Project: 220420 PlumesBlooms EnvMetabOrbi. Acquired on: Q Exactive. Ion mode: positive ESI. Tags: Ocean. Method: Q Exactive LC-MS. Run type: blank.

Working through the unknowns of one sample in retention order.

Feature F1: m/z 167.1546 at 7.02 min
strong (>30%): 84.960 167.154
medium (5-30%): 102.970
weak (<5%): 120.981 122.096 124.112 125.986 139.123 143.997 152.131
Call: Tentative composition C10H19N2+. The call may need more than this one scan.

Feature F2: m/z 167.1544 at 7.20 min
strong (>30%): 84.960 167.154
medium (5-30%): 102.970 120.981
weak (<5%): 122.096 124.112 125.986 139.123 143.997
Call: Tentative composition C10H19N2+. The call may need more than this one scan.

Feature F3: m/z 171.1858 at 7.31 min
strong (>30%): 100.112 [C6H14N+ (C4H9N lost)] 142.147
medium (5-30%): 86.097 [C5H12N+ (C5H11N lost)] 113.107 [C6H13N2+ (C4H10 lost)] 171.186 [C10H23N2+ precursor]
weak (<5%): 89.071 128.143
Call: Ion C10H23N2+, likely [M+H]+ of C10H22N2; structure open.
Candidates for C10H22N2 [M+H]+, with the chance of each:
N,N,N',N'-tetraethylethene-1,2-diamine, CCN(C=CN(CC)CC)CC 0.17
not listed 0.83

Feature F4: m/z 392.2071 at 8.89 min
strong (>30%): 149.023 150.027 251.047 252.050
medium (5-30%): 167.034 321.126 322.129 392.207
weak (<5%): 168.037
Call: Ion formula C22H32O4P+; adduct and structure open. The selected precursor is its M+1 isotope peak.

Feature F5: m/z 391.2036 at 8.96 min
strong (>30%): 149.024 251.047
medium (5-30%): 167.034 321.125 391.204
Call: Ion formula C22H32O4P+; adduct and structure open.

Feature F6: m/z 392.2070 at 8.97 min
strong (>30%): 149.023 [C8H5O3+] 150.027 251.047 252.050 [C11H10NO6+]
medium (5-30%): 167.034 [C8H7O4+] 321.125 322.129 [C16H20NO6+ (C5H10 lost)] 392.207 [C21H30NO6+ precursor]
weak (<5%): 168.037
Call: Ion formula C21H30NO6+; adduct and structure open. A better scan would help confirm this.

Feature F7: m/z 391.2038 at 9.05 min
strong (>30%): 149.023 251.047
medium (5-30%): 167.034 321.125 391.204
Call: Ion formula C22H32O4P+; adduct and structure open.

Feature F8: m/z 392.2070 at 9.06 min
strong (>30%): 149.023 [C8H5O3+] 150.027 251.047 252.050 [C11H10NO6+]
medium (5-30%): 167.034 [C8H7O4+] 321.125 322.129 [C16H20NO6+ (C5H10 lost)] 392.207 [C21H30NO6+ precursor]
weak (<5%): 168.037
Call: Ion formula C21H30NO6+; adduct and structure open. A better scan would help confirm this.
